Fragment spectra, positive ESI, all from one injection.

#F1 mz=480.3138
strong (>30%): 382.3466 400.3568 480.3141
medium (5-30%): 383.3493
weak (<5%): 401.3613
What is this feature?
Likely formula C27H45NO4S ([M+H]+, ion C27H46NO4S+). Class: Steroids and steroid derivatives. (p = 0.79). Retention 4.1 min.
Assigned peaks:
480.3141 C27H46NO4S+ (precursor)
400.3568 C27H46NO+ loss of SO3
382.3466 C27H44N+ loss of H2O4S

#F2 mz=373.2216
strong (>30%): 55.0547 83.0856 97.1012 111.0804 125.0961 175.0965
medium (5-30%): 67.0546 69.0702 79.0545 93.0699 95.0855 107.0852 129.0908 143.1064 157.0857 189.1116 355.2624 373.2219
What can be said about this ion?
Best ion formula, uncertain: C19H33O7+. (p = 0.88). Retention 4.1 min.
Assigned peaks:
373.2219 C19H33O7+ (precursor)
189.1116 C9H17O4+
175.0965 C8H15O4+
157.0857 C8H13O3+
143.1064 C8H15O2+
129.0908 C7H13O2+
125.0961 C8H13O+
111.0804 C7H11O+
107.0852 C8H11+
97.1012 C7H13+
95.0855 C7H11+
93.0699 C7H9+
83.0856 C6H11+
79.0545 C6H7+
69.0702 C5H9+
67.0546 C5H7+
55.0547 C4H7+

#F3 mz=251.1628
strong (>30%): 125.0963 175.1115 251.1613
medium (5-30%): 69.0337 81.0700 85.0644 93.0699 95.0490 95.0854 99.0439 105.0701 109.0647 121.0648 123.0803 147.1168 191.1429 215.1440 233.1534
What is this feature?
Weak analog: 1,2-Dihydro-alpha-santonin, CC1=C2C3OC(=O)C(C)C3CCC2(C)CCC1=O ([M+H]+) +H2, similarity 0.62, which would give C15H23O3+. Neutral losses: H2O to 233.1534, C2H4O2 to 191.1429. By mass alone: 147.1168 C11H15+, 125.0963 C8H13O+, 123.0803 C8H11O+, 121.0648 C8H9O+, 109.0647 C7H9O+, 105.0701 C8H9+, 99.0439 C5H7O2+, 95.0854 C7H11+, 95.0490 C6H7O+, 93.0699 C7H9+, 81.0700 C6H9+, 69.0337 C4H5O+. Retention 4.1 min.

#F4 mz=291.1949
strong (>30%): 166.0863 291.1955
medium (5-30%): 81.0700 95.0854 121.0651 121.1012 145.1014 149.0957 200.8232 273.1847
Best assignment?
The ion is C18H27O3+. Retention 4.2 min.

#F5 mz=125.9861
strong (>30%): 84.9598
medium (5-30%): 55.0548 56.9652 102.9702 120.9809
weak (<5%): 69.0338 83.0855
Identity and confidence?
Likely calcium adduct ion: CaC3H4NO2+. (p = 0.65). Retention 4.2 min.

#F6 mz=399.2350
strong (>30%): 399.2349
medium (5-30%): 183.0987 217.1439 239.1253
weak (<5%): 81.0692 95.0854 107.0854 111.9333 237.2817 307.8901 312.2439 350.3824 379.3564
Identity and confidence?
Best ion formula, uncertain: C19H36NaO7+. (p = 0.54). Retention 4.2 min.
Assigned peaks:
399.2349 C19H36NaO7+ (precursor)
239.1253 C11H20NaO4+
217.1439 C11H21O4+
183.0987 C8H16NaO3+
107.0854 C8H11+
95.0854 C7H11+
81.0692 C6H9+

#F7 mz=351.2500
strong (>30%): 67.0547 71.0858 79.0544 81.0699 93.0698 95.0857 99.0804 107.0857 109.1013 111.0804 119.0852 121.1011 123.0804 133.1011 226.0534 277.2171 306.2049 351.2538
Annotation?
Candidate ion formulas, none certain: C19H36NaO4+ (91% of fragment height). By mass alone: 133.1011 C10H13+, 123.0804 C8H11O+, 121.1011 C9H13+, 119.0852 C9H11+, 111.0804 C7H11O+, 109.1013 C8H13+, 107.0857 C8H11+, 99.0804 C6H11O+, 95.0857 C7H11+, 93.0698 C7H9+, 81.0699 C6H9+, 79.0544 C6H7+, 71.0858 C5H11+, 67.0547 C5H7+. Retention 4.2 min.

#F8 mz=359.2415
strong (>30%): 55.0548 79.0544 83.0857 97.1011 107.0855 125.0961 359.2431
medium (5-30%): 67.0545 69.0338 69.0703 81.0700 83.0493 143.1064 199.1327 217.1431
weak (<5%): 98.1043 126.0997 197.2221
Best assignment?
Candidate ion formulas, none certain: C19H35O6+ (87% of fragment height). By mass alone: 143.1064 C8H15O2+, 125.0961 C8H13O+, 107.0855 C8H11+, 97.1011 C7H13+, 83.0857 C6H11+, 83.0493 C5H7O+, 81.0700 C6H9+, 79.0544 C6H7+, 69.0703 C5H9+, 69.0338 C4H5O+, 67.0545 C5H7+, 55.0548 C4H7+. Retention 4.2 min.

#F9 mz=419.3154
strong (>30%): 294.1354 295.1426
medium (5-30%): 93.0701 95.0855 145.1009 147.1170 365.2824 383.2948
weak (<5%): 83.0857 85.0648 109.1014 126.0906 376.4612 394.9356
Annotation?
Best ion formula, uncertain: C26H43O4+. Some main peaks are unassigned, so the spectrum may be mixed. Retention 4.2 min.

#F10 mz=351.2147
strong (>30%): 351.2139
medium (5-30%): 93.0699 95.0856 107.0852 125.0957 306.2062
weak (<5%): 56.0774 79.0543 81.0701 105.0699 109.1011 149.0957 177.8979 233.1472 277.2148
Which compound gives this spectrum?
Neutral losses: C2H2O3 to 277.2148. By mass alone: 125.0957 C8H13O+, 109.1011 C8H13+, 107.0852 C8H11+, 105.0699 C8H9+, 95.0856 C7H11+, 93.0699 C7H9+, 81.0701 C6H9+, 79.0543 C6H7+. Retention 4.2 min.

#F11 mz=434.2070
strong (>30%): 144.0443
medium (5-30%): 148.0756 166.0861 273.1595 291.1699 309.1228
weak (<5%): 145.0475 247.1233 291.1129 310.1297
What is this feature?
Likely formula C25H27N3O4 ([M+H]+, ion C25H28N3O4+). (p = 0.80). Retention 4.3 min.
Assigned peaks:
309.1228 C18H17N2O3+
291.1699 C16H23N2O3+
291.1129 C18H15N2O2+
273.1595 C16H21N2O2+
247.1233 C17H15N2+
166.0861 C9H12NO2+
148.0756 C9H10NO+
144.0443 C9H6NO+

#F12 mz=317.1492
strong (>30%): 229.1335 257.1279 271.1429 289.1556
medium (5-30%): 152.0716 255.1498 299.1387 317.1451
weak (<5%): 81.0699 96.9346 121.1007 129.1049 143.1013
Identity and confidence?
Likely formula C17H20N2O4 ([M+H]+, ion C17H21N2O4+). Class: Tetrapyrroles and derivatives. (p = 0.85). Retention 4.3 min.
Structure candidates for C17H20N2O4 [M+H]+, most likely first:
CCC1=C(C)C(=O)NC1=Cc1[nH]c(C=O)c(CCC(=O)O)c1C (in silico): 0.11
CCC1=C(C)C(=Cc2[nH]c(C=O)c(CCC(=O)O)c2C)NC1=O (in silico): 0.05
none of these: 0.84
Assigned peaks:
299.1387 C17H19N2O3+ loss of H2O
289.1556 C16H21N2O3+ loss of CO
257.1279 C15H17N2O2+ loss of C2H4O2
255.1498 C16H19N2O+ loss of CH2O3
229.1335 C14H17N2O+ loss of C3H4O3
121.1007 C9H13+
81.0699 C6H9+

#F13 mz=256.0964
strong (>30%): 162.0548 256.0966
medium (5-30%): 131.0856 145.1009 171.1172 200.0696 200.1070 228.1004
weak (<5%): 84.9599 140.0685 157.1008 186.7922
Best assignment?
Likely formula C15H13NO3 ([M+H]+, ion C15H14NO3+). (p = 0.72). Retention 4.3 min.
Assigned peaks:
256.0966 C15H14NO3+ (precursor)
200.1070 C13H14NO+ loss of C2O2
162.0548 C9H8NO2+ loss of C6H6O
157.1008 C12H13+ loss of C3HNO3
131.0856 C10H11+

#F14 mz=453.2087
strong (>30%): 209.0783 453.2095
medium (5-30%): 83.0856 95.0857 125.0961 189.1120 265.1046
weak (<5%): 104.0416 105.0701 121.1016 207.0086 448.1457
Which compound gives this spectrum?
Likely formula C21H34O9 ([M+Na]+, ion C21H34NaO9+). (p = 0.73). Retention 4.3 min.
Assigned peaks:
453.2095 C21H34NaO9+ (precursor)
265.1046 C12H18NaO5+
209.0783 C9H14NaO4+
189.1120 C9H17O4+
125.0961 C8H13O+
121.1016 C9H13+
105.0701 C8H9+
95.0857 C7H11+
83.0856 C6H11+

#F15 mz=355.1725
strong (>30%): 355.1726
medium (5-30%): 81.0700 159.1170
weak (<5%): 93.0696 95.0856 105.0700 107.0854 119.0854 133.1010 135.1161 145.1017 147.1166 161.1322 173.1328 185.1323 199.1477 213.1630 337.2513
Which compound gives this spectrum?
Best ion formula, uncertain: C16H28NaO7+. Another ion of the same compound would help confirm this. (p = 0.63). Retention 4.3 min.
Assigned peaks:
355.1726 C16H28NaO7+ (precursor)
199.1477 C15H19+
185.1323 C14H17+
173.1328 C13H17+
161.1322 C12H17+
159.1170 C12H15+
147.1166 C11H15+
145.1017 C11H13+
135.1161 C10H15+
133.1010 C10H13+
119.0854 C9H11+
107.0854 C8H11+
105.0700 C8H9+
95.0856 C7H11+
93.0696 C7H9+
81.0700 C6H9+

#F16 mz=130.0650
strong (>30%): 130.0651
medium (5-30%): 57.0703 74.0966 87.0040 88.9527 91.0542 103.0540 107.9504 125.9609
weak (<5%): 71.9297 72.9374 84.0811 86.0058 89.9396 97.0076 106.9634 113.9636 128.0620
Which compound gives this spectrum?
Best ion formula, uncertain: C9H8N+. The call may need more than this one scan. Retention 4.4 min.

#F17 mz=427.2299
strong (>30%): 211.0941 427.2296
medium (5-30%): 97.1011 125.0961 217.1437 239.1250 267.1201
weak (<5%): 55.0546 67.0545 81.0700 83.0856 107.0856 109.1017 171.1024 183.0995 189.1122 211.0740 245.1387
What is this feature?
Best ion formula, uncertain: C20H36NaO8+. Retention 4.4 min.
Assigned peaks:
427.2296 C20H36NaO8+ (precursor)
267.1201 C12H20NaO5+
245.1387 C12H21O5+
239.1250 C11H20NaO4+
217.1437 C11H21O4+
211.0941 C9H16NaO4+
189.1122 C9H17O4+
183.0995 C8H16NaO3+
125.0961 C8H13O+
107.0856 C8H11+
97.1011 C7H13+
83.0856 C6H11+
55.0546 C4H7+

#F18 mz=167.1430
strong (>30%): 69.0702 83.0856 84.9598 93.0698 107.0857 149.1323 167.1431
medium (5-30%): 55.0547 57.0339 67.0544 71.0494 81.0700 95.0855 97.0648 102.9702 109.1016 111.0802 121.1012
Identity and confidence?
The ion is C11H19O+. (p = 1.00). Retention 4.4 min.
Assigned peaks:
167.1431 C11H19O+ (precursor)
149.1323 C11H17+ loss of H2O
121.1012 C9H13+ loss of C2H6O
111.0802 C7H11O+ loss of C4H8
109.1016 C8H13+ loss of C3H6O
107.0857 C8H11+ loss of C3H8O
97.0648 C6H9O+ loss of C5H10
95.0855 C7H11+ loss of C4H8O
93.0698 C7H9+ loss of C4H10O
83.0856 C6H11+ loss of C5H8O
81.0700 C6H9+ loss of C5H10O
71.0494 C4H7O+ loss of C7H12
69.0702 C5H9+ loss of C6H10O
67.0544 C5H7+
57.0339 C3H5O+
55.0547 C4H7+

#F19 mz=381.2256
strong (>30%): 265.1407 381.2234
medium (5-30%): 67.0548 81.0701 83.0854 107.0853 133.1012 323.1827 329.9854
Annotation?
By mass alone: 133.1012 C10H13+, 107.0853 C8H11+, 83.0854 C6H11+, 81.0701 C6H9+, 67.0548 C5H7+. Retention 4.4 min.

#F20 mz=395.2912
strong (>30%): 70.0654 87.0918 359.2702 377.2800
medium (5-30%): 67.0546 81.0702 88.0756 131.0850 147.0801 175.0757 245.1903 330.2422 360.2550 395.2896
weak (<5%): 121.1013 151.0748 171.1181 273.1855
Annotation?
Likely formula C22H38N2O4 ([M+H]+, ion C22H39N2O4+). (p = 0.82). Retention 4.4 min.
Assigned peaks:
395.2896 C22H39N2O4+ (precursor)
377.2800 C22H37N2O3+ loss of H2O
359.2702 C22H35N2O2+ loss of 2 H2O
330.2422 C21H32NO2+ loss of CH7NO2
245.1903 C17H25O+
175.0757 C11H11O2+
151.0748 C9H11O2+
147.0801 C10H11O+
131.0850 C10H11+
121.1013 C9H13+
88.0756 C4H10NO+
87.0918 C4H11N2+
81.0702 C6H9+
70.0654 C4H8N+
67.0546 C5H7+

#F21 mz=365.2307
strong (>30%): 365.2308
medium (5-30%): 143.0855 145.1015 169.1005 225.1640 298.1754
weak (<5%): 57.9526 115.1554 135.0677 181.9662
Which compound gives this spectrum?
Best ion formula, uncertain: C21H33O5+. This scan alone may not settle the call. Retention 4.5 min.

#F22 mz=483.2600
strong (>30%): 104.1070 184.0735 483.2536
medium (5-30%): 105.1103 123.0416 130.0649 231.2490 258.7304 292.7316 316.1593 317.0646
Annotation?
By mass alone: 130.0649 C9H8N+, 104.1070 C5H14NO+. Retention 4.5 min.

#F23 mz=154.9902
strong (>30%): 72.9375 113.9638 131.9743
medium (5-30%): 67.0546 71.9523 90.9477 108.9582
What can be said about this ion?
Likely inorganic or metal-containing ion. (p = 0.80). Retention 4.5 min.

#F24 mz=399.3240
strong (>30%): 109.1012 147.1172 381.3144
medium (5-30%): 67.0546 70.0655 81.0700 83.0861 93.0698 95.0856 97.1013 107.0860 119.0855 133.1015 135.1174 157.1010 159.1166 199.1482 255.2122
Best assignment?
Neutral losses: H2O to 381.3144. By mass alone: 159.1166 C12H15+, 157.1010 C12H13+, 147.1172 C11H15+, 135.1174 C10H15+, 133.1015 C10H13+, 119.0855 C9H11+, 109.1012 C8H13+, 107.0860 C8H11+, 97.1013 C7H13+, 95.0856 C7H11+, 93.0698 C7H9+, 83.0861 C6H11+, 81.0700 C6H9+, 70.0655 C4H8N+, 67.0546 C5H7+. Retention 4.5 min.

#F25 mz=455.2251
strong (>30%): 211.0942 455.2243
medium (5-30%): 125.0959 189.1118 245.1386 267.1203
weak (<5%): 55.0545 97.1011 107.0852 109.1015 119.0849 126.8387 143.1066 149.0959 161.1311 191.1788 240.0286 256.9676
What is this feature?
Best ion formula, uncertain: C21H36NaO9+. Retention 4.5 min.
Assigned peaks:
455.2243 C21H36NaO9+ (precursor)
267.1203 C12H20NaO5+
245.1386 C12H21O5+
211.0942 C9H16NaO4+
191.1788 C14H23+
189.1118 C9H17O4+
149.0959 C10H13O+
143.1066 C8H15O2+
125.0959 C8H13O+
119.0849 C9H11+
109.1015 C8H13+
107.0852 C8H11+
97.1011 C7H13+
55.0545 C4H7+

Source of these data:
Organism or sample type: Homo sapiens
Acquired on: Q Exactive
Preparation in this study: Stool extracted with ethanol-water (9:1); reverse-phase C18 LC-MS/MS on a Q Exactive, positive electrospray mode, 5 uL injection.
Extract: ethanol-water (9:1)
Material: stool
Treatment: baseline (normal sleep)
Time: visit 1
Method: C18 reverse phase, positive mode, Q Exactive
Dataset: ONR Primary - Stool
